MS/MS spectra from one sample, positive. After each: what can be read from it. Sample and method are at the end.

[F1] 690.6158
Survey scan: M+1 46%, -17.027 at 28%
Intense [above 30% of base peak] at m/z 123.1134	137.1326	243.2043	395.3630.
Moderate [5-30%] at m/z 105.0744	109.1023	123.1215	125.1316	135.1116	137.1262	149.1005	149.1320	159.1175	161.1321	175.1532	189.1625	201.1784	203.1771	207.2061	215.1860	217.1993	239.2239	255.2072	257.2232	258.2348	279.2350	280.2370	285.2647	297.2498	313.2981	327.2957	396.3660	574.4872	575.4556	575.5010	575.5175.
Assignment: Ion formula probably C47H80NO2+. Confidence 0.83. Retention time: 517 s. Energy setting: 20.

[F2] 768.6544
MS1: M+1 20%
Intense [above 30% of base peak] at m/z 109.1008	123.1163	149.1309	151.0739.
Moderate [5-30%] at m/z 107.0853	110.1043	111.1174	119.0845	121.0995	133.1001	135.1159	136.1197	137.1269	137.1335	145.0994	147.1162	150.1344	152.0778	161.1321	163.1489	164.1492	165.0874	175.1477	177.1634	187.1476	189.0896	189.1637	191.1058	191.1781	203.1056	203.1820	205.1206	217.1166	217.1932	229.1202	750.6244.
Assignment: Ion formula probably C53H84NO2+. The selected precursor is its M+2 isotope peak. Confidence 0.58. Retention time: 473 s. Energy setting: 20.

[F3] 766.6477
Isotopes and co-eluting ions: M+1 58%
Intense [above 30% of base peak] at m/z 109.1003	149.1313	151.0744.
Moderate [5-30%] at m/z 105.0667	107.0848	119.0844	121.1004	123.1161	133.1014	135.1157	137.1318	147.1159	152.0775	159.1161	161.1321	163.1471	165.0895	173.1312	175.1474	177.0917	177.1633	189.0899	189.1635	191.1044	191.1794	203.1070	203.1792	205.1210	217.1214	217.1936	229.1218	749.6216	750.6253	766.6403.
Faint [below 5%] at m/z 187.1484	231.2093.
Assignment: Likely formula C53H80O2 ([M+NH4]+, ion C53H84NO2+). Confidence 0.85. Retention time: 472 s. Energy setting: 20.
Chance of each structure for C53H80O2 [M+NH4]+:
46% Plastoquinone, CC(C)=CCCC(C)=CCCC(C)=CCCC(C)=CCCC(C)=CCCC(C)=CCCC(C)=CCCC(C)=CCCC(C)=CCC1=CC(=O)C(C)=C(C)C1=O
4% CC(C)=CCCC(C)=CCCC(C)=CCCC(C)=CCCC(C)=CCCC=C(C)CCC(C)=CCCC(C)=CCCC(C)=CCC1=CC(=O)C(C)=C(C)C1=O
50% not listed

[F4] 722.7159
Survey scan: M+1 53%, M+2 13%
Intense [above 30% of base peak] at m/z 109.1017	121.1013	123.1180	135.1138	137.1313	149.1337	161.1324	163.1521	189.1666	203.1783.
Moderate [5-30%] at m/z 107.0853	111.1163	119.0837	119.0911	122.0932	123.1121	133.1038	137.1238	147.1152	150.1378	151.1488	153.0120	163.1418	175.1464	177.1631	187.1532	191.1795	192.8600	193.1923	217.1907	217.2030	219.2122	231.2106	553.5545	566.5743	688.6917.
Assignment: Ion formula probably C50H92NO+. Confidence 0.59. Retention time: 461 s. Energy setting: 20.
Chance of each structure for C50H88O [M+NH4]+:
19% Glycinoprenol 10, CC(=CCO)CCC=C(C)CCC=C(C)CCC=C(C)CCC=C(C)CCC=C(C)CCC=C(C)CCCC(C)CCCC(C)CCCC(C)C
3% C=C(C)C1CCC2(C)CCC3(C)C(CCC4C5(C)CCC(C(=O)CCCCCCCCCCCCCCCCCCC)C(C)(C)C5CCC43C)C12 (in silico)
78% not listed

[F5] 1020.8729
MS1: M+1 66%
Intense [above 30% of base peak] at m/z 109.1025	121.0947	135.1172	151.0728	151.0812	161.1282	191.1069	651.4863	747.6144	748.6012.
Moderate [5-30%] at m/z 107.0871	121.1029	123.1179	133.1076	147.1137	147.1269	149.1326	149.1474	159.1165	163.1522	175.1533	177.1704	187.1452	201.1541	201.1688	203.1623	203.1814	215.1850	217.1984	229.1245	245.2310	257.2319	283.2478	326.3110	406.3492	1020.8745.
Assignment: Small ions: 135.1172 C10H15+, 123.1179 C9H15+, 109.1025 C8H13+, 107.0871 C8H11+. No formula scored well. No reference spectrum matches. Retention time: 584 s. Energy setting: 20.

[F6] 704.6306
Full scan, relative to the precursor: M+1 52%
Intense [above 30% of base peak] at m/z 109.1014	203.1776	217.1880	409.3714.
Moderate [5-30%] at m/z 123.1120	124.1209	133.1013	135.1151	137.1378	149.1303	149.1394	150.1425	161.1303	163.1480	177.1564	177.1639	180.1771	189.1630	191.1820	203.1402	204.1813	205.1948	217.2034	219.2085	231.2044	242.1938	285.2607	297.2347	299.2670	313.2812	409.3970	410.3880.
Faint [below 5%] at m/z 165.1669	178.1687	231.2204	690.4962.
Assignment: Ion formula C48H82NO2+; adduct and structure open. A better scan would help confirm this. Confidence 0.91. Retention time: 523 s. Energy setting: 20.

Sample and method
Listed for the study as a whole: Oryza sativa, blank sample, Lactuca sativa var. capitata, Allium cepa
Instrument: Waters Xevo G2 Q-Tof
This injection: growth med: soil (promix and vermiculite); cultivar: Kyoshizuku; tissue: leaf, stem; organism: Cucumis sativus
Project: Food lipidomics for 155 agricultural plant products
